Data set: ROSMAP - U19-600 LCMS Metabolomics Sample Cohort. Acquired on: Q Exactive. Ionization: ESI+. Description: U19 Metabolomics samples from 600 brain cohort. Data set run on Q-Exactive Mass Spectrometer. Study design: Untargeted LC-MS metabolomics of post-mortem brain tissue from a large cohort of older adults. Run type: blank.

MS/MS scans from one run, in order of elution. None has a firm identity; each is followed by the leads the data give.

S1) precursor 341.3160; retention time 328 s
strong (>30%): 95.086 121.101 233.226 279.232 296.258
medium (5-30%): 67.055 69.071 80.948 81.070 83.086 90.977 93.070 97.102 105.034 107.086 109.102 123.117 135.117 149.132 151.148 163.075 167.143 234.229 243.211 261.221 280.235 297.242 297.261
Tentative composition C20H41N2O2+. This scan alone may not settle the call. Confidence 0.73.
Chance of each structure for C20H40N2O2 [M+H]+: 0.20 CC(C)CCC(CC(=O)NCCCN(C)C)C1CCOC(C)(C)C1 | 0.80 not listed

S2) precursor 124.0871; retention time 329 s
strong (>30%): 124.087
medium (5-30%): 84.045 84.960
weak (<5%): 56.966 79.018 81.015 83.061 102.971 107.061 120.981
The ion is C6H10N3+. This scan alone may not settle the call.

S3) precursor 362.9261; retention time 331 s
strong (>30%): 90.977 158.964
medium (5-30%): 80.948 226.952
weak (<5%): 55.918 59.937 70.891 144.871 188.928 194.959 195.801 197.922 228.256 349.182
Probably not a sample metabolite as such: salt cluster ion, C5H5O10Na6+. Confidence 0.94.

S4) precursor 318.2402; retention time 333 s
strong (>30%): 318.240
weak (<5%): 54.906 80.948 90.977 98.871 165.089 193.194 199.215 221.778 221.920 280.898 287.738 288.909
The ion is C18H33NNaO2+. Another ion of the same compound would help confirm this.

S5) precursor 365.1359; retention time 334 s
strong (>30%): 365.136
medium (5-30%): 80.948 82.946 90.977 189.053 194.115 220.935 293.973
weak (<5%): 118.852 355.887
The ion is C20H22NaO5+. Another ion of the same compound would help confirm this.

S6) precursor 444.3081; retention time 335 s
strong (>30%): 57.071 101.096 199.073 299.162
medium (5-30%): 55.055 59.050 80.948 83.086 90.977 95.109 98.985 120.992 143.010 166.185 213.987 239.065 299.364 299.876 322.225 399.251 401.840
C20H47NO7P+; most likely C20H43O7P as [M+NH4]+. No structure assigned. Confidence 0.86.

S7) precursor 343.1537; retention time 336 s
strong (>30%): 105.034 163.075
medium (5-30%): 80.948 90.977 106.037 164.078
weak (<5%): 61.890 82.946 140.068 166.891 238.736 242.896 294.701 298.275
C20H23O5+; most likely C20H22O5 as [M+H]+. No structure assigned. This scan alone may not settle the call. Confidence 0.77.
Chance of each structure for C20H22O5 [M+H]+: 0.18 Di(propylene glycol) dibenzoate, CC(COCC(C)OC(=O)c1ccccc1)OC(=O)c1ccccc1 | 0.18 2-(2-benzoyloxypropoxy)propyl benzoate, CC(COC(=O)c1ccccc1)OCC(C)OC(=O)c1ccccc1 | 0.11 3-(3-benzoyloxypropoxy)propyl benzoate, O=C(OCCCOCCCOC(=O)c1ccccc1)c1ccccc1 | 0.53 not listed

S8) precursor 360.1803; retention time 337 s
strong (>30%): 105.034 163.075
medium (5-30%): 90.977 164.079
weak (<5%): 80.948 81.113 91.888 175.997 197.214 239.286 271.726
[M+NH4]+ of C20H22O5; probably Di(propylene glycol) dibenzoate, CC(COCC(C)OC(=O)c1ccccc1)OC(=O)c1ccccc1 or a near isomer. This scan alone may not settle the call. Confidence 0.72.
Chance of each structure for C20H22O5 [M+NH4]+: 0.25 Di(propylene glycol) dibenzoate, CC(COCC(C)OC(=O)c1ccccc1)OC(=O)c1ccccc1 | 0.11 2-(2-benzoyloxypropoxy)propyl benzoate, CC(COC(=O)c1ccccc1)OCC(C)OC(=O)c1ccccc1 | 0.04 2-(1-benzoyloxypropan-2-yloxy)propyl benzoate, CC(COC(=O)c1ccccc1)OC(C)COC(=O)c1ccccc1 | 0.04 3-(3-benzoyloxypropoxy)propyl benzoate, O=C(OCCCOCCCOC(=O)c1ccccc1)c1ccccc1 | 0.56 not listed

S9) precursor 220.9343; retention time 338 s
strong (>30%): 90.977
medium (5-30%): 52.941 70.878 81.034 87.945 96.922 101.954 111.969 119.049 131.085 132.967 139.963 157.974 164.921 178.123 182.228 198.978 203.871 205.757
Reads as inorganic or metal-containing ion. Confidence 0.80.

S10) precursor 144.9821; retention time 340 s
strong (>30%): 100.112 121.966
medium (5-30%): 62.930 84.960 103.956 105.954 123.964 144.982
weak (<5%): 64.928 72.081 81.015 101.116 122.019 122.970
Reads as inorganic or metal-containing ion. Confidence 0.80.

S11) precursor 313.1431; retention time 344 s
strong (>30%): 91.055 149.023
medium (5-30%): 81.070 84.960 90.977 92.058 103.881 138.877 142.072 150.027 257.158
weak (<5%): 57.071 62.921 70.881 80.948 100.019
[M+H]+ of C19H20O4; a weak lead is Benzyl butyl phthalate, CCCCOC(=O)c1ccccc1C(=O)OCc1ccccc1 or something close to it. This scan alone may not settle the call. Confidence 0.67.
Chance of each structure for C19H20O4 [M+H]+: 0.32 Benzyl butyl phthalate, CCCCOC(=O)c1ccccc1C(=O)OCc1ccccc1 | 0.68 not listed

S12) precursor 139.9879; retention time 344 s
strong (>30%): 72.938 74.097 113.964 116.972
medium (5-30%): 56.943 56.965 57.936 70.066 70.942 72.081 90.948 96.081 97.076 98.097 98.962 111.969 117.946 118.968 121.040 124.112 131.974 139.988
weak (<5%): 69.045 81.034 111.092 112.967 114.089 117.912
Reads as inorganic or metal-containing ion. This scan alone may not settle the call. Confidence 0.78.

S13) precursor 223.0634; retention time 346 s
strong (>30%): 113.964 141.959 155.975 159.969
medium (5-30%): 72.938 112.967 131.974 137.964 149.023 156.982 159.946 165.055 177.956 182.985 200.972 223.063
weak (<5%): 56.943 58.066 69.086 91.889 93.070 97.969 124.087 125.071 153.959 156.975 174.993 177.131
Reads as inorganic or metal-containing ion. Confidence 0.80.

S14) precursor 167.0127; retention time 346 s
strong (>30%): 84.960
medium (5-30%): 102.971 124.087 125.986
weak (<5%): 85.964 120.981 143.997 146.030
Probably not a sample metabolite as such: calcium adduct ion, CaC5H7N2O2+. Confidence 0.89.

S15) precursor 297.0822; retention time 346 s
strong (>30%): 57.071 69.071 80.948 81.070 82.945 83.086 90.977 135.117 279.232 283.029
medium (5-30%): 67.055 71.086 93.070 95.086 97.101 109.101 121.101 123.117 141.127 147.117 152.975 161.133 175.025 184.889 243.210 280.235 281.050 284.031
Reads as metal adduct ion. This scan alone may not settle the call. Confidence 0.78.

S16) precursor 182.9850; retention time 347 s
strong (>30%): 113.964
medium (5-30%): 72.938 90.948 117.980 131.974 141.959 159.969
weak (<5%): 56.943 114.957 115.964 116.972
Reads as inorganic or metal-containing ion. Confidence 0.80.

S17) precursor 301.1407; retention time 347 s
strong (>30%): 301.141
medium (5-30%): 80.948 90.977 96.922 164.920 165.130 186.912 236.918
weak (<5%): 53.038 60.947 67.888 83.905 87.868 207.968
Tentative composition C16H22NaO4+. This scan alone may not settle the call.

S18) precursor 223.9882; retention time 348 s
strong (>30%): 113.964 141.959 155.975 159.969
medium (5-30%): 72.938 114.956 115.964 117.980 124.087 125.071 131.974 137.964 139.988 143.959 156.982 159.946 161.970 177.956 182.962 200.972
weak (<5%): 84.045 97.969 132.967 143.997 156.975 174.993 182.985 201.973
Reads as inorganic or metal-containing ion. Confidence 0.80.

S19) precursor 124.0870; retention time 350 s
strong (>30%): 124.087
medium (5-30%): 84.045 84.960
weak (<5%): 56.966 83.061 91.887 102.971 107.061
Main product ions: 107.061 C6H7N2+, 83.061 C4H7N2+. Tentative composition C6H10N3+.
